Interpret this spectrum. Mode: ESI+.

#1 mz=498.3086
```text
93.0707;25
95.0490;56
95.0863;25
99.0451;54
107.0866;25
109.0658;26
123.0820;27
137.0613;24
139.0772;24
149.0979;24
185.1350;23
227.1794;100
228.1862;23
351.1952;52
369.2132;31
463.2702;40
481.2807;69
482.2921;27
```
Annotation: Assigned ions: 481.2807 C26H41O8+, 227.1794 C17H23+, 99.0451 C5H7O2+, 95.0490 C6H7O+. Best ion formula, uncertain: C26H44NO8+. Observed at 3.4 min.

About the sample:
Organism or sample type: Homo sapiens
Instrument: Q Exactive
Preparation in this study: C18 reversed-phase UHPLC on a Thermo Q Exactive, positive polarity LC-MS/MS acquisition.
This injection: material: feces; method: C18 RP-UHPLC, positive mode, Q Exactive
Data set: ONR HumanStudy
